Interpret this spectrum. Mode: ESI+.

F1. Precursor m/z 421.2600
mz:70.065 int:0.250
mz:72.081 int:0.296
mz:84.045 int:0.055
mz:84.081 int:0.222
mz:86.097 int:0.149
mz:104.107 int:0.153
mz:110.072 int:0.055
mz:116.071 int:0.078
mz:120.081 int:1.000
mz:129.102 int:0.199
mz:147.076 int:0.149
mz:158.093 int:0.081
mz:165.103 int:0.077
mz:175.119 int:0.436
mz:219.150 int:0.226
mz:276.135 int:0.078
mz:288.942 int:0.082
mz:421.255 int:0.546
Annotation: Fragments with one fitting formula: 165.103 C9H13N2O+, 147.076 C5H11N2O3+, 120.081 C8H10N+, 116.071 C5H10NO2+, 110.072 C5H8N3+, 104.107 C5H14NO+, 86.097 C5H12N+, 84.081 C5H10N+, 84.045 C4H6NO+, 72.081 C4H10N+, 70.065 C4H8N+. Candidate ion formulas, none certain: C25H33N4O2+, score 0.30. Retention 0.4 min.

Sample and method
Organism or sample type: Mus musculus
Mass spectrometer: Q Exactive
Preparation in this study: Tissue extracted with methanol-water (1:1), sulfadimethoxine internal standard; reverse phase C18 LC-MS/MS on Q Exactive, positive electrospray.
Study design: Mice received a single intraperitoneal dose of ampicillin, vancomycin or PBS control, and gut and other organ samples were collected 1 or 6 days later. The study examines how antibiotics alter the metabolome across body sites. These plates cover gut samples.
Sample: material: stomach; extract: methanol-water (1:1); method: reverse phase C18, positive ESI, Q Exactive
Project: ABX 3D Mouse Plates 1-16
Tags: 3DMouse
Repository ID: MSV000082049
